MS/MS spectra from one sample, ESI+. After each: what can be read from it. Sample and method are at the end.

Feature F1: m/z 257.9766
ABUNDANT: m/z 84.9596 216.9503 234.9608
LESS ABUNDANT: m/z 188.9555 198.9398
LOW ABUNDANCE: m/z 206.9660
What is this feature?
Reads as inorganic or metal-containing ion. Confidence 0.80. RT 46 s.

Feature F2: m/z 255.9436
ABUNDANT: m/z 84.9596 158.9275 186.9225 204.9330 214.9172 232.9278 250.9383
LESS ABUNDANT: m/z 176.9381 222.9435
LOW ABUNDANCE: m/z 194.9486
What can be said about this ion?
Reads as inorganic or metal-containing ion. Confidence 0.80. RT 46 s.

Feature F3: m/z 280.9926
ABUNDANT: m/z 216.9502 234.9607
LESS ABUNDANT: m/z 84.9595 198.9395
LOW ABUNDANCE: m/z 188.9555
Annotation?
Reads as inorganic or metal-containing ion. Confidence 0.80. RT 47 s.

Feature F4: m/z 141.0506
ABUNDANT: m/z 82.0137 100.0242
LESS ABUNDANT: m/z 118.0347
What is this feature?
Likely magnesium adduct ion: MgC4H9N2O2+. Confidence 0.66. RT 47 s.

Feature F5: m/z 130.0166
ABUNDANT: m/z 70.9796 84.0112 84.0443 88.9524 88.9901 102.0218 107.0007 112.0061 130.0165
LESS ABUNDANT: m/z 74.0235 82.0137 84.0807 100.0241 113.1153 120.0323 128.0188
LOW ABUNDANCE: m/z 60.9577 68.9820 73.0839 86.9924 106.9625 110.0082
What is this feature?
Neutral losses: H2O to 112.0061, CO to 102.0218, CH2O2 to 84.0112. Formula: undetermined. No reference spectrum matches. RT 47 s.

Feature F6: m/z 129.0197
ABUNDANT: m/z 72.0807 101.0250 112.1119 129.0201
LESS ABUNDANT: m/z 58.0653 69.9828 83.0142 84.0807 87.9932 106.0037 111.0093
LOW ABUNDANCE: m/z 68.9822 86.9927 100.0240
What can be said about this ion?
Neutral losses: H2O to 111.0093, CO to 101.0250, CH2O2 to 83.0142. Formula: undetermined. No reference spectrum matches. RT 48 s.

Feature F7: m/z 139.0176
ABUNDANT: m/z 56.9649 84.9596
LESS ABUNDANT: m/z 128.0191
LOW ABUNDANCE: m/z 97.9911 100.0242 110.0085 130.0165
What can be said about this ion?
Reads as inorganic or metal-containing ion. Confidence 0.80. RT 48 s.

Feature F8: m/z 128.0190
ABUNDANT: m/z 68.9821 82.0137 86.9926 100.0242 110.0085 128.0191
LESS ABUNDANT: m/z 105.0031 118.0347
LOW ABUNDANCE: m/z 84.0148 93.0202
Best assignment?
Likely magnesium adduct ion: MgC3H6NO3+. Confidence 0.69. RT 48 s.

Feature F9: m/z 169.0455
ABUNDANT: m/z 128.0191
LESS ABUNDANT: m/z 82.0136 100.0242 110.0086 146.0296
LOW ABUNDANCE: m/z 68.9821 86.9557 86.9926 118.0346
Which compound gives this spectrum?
Likely magnesium adduct ion: MgC5H9N2O3+. Confidence 0.93. RT 50 s.

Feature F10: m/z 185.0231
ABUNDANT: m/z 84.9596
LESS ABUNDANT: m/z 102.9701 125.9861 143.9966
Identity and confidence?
Likely calcium adduct ion: CaC5H9N2O3+. Confidence 0.93. RT 50 s.

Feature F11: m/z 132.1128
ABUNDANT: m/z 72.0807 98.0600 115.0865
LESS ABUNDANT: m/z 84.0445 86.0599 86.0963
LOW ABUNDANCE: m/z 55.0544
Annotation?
[M+H]+ of C5H13N3O; best candidate, uncertain: N-carbamoylputrescine, NCCCCNC(N)=O. Likely class: Carboximidic acids and derivatives. Confidence 0.69. RT 55 s.
Annotated peaks: 55.0544: C4H7+ (CH7N3O lost); 72.0807: C4H10N+ (CH4N2O lost); 86.0599: C4H8NO+ (CH6N2 lost); 115.0865: C5H11N2O+ (NH3 lost)
Possible structures for C5H13N3O [M+H]+ (probability): N-carbamoylputrescine, NCCCCNC(N)=O: 69%; other: 31%

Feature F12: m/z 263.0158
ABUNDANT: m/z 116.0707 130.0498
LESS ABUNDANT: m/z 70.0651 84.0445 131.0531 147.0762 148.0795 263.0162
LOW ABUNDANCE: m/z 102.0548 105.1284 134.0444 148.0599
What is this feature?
By mass alone: 130.0498 C5H8NO3+, 102.0548 C4H8NO2+, 84.0445 C4H6NO+. Formula: undetermined. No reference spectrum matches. RT 56 s.

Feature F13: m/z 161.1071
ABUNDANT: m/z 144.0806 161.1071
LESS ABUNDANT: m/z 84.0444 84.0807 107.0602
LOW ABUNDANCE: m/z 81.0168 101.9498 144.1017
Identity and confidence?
[M+H]+ of C10H12N2, probably Anatabine, C1=CCC(c2cccnc2)NC1. Confidence 0.86. RT 57 s.
Annotated peaks: 84.0807: C5H10N+ (C5H3N lost); 107.0602: C6H7N2+ (C4H6 lost); 144.0806: C10H10N+ (NH3 lost); 161.1071: C10H13N2+ precursor
Possible structures for C10H12N2 [M+H]+ (probability): Anatabine, C1=CCC(c2cccnc2)NC1: 86%; other: 14%

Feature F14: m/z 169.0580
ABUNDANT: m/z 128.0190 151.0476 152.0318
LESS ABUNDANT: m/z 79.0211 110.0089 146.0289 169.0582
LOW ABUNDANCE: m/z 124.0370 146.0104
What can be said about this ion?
[M+Na]+ of C5H10N2O3, probably Glutamine, NC(=O)CCC(N)C(=O)O. Confidence 0.89. RT 58 s.
Annotated peaks: 124.0370: C4H7NNaO2+ (CH3NO lost); 151.0476: C5H8N2NaO2+ (H2O lost); 152.0318: C5H7NNaO3+ (NH3 lost); 169.0582: C5H10N2NaO3+ precursor
Possible structures for C5H10N2O3 [M+Na]+ (probability): Glutamine, NC(=O)CCC(N)C(=O)O: 89%; other: 11%

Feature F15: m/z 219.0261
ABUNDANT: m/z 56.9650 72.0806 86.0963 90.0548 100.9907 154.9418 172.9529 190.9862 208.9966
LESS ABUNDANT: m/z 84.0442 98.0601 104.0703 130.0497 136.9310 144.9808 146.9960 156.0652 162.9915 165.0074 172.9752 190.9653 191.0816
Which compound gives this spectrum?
By mass alone: 130.0497 C5H8NO3+, 90.0548 C3H8NO2+, 84.0442 C4H6NO+. Possible markers: 84.0442 (glutamate or glutamine fragment). Formula: undetermined. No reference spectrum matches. RT 59 s.

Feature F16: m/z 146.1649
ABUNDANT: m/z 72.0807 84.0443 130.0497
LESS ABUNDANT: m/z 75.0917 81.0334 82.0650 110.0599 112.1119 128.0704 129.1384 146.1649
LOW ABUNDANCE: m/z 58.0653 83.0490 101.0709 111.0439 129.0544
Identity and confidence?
Ion formula C7H20N3+; adduct and structure open. Much of the strong signal is not assigned to this ion. RT 59 s.

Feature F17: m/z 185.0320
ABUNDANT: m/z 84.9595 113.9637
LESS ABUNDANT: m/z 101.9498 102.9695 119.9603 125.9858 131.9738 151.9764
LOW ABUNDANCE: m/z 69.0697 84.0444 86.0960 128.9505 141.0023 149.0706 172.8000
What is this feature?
Reads as inorganic or metal-containing ion. Confidence 0.80. RT 62 s.

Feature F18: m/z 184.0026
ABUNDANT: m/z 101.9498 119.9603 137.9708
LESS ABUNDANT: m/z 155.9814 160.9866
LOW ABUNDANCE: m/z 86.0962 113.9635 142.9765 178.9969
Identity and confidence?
Reads as inorganic or metal-containing ion. Confidence 0.80. RT 64 s.

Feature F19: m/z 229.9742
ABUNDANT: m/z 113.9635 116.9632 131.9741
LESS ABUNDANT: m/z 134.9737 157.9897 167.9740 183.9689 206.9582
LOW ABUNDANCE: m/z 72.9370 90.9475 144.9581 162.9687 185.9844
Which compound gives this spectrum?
Reads as inorganic or metal-containing ion. Confidence 0.80. RT 69 s.

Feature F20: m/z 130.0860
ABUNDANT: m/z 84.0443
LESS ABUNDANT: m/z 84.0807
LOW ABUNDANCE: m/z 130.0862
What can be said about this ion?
Ion C6H12NO2+, likely [M+H]+ of C6H11NO2; structure open. Confidence 0.89. RT 69 s.
Annotated peaks: 84.0443: C4H6NO+ (C2H6O lost); 84.0807: C5H10N+ (CH2O2 lost); 130.0862: C6H12NO2+ precursor

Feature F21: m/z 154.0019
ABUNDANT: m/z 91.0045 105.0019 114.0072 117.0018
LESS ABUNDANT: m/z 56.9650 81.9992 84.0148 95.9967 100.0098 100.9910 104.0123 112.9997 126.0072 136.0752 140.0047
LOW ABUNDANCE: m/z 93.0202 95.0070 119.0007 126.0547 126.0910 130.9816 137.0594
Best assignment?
Neutral losses: CO to 126.0072. Formula: undetermined. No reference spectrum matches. RT 69 s.

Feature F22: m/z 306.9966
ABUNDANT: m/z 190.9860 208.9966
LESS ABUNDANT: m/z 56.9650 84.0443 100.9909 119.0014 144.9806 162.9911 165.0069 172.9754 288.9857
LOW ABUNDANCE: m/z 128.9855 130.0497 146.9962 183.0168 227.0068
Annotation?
Likely calcium adduct ion: CaC8H11O10+. Confidence 0.92. RT 70 s.

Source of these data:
Sample origin: Nicotiana benthamiana
MS platform: Q Exactive
Preparation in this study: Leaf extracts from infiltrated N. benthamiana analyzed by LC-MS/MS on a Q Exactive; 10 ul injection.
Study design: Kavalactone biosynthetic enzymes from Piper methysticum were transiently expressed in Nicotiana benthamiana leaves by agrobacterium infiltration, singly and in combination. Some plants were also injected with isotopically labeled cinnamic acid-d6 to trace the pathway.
Genotype: empty vector
Material: leaf
Treatment: no labeled substrate
Study: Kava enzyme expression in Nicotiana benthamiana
